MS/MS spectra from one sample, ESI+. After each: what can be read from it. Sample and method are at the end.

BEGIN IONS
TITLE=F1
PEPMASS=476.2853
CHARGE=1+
55.0545 216 C4H7+
59.0494 320 C3H7O+
69.0699 296 C5H9+
81.0701 265 C6H9+
83.0856 223 C6H11+
89.0599 361 C4H9O2+
95.0858 446 C7H11+
97.0652 999 C6H9O+
99.0444 779 C5H7O2+
101.0601 403 C5H9O2+
107.0858 229 C8H11+
109.0652 431 C7H9O+
109.1015 322 C8H13+
111.0444 225 C6H7O2+
111.0808 371 C7H11O+
113.0599 531 C6H9O2+
115.0756 329 C6H11O2+
121.1013 340 C9H13+
123.0807 784
137.0964 234 C9H13O+
169.0859 309 C9H13O3+
243.1593 732 C13H23O4+
END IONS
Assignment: Best ion formula, uncertain: C23H42NO9+. It comes off at 11.4 min.

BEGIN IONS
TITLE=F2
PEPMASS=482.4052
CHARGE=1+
55.0545 45 C4H7+
57.0701 52 C4H9+
69.0699 75 C5H9+
71.0855 42 C5H11+
83.0855 52 C6H11+
89.0599 999
95.0857 108 C7H11+
97.0652 130 C6H9O+
97.1013 46 C7H13+
99.0443 105 C5H7O2+
101.0601 85 C5H9O2+
109.1016 107 C8H13+
111.0808 58 C7H11O+
113.0600 85 C6H9O2+
115.0758 69 C6H11O2+
123.0806 94
123.1171 61 C9H15+
130.0860 75
133.0860 701
177.1123 220
239.1480 46
283.1755 641 C12H27O7+ (loss of C13H29N)
END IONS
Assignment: Ion C25H56NO7+, likely [M+NH4]+ of C25H52O7; structure open. It comes off at 11.6 min.
Structure candidates for C25H52O7 [M+NH4]+, most likely first: CCCCCCCCCCCCCOCCOCCOCCOCCOCCOCCO (0.13) | CCCCCCCCCCCC(C)OCCOCCOCCOCCOCCOCCO (in silico) (0.07) | not listed (0.80)

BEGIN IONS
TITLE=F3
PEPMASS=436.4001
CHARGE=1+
55.0545 148 C4H7+
57.0701 470 C4H9+
71.0856 343 C5H11+
73.0648 130 C4H9O+
83.0857 111 C6H11+
85.1013 236 C6H13+
89.0599 999
95.0858 105 C7H11+
97.0651 397 C6H9O+
99.0444 309 C5H7O2+
101.0600 143 C5H9O2+
101.0965 130 C6H13O+
109.1016 114 C8H13+
111.0807 110 C7H11O+
113.0599 183 C6H9O2+
115.0757 107 C6H11O2+
123.0806 197
133.0859 235
145.1224 219 C8H17O2+
195.1223 162 C8H19O5+
251.1854 161 C12H27O5+ (loss of C12H27N)
419.3716 136
END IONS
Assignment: Tentatively 1-[2-[2-[2-(2-butoxyethoxy)ethoxy]ethoxy]ethoxy]dodecane, CCCCCCCCCCCCOCCOCCOCCOCCOCCCC or a related isomer (C24H50O5, [M+NH4]+). It comes off at 11.5 min.
Structure candidates for C24H50O5 [M+NH4]+, most likely first: 1-[2-[2-[2-(2-butoxyethoxy)ethoxy]ethoxy]ethoxy]dodecane, CCCCCCCCCCCCOCCOCCOCCOCCOCCCC (0.29) | not listed (0.71)

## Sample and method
Listed for the study as a whole: environmental samples, Synechococcus
Mass spectrometer: Q Exactive
Sample: material: marine DOM extract with 5 ug/mL algae extract added; method: positive mode, Q Exactive, MS2 DDA
Project: DOM LCMS Interlab Ring Trial - Lab 2
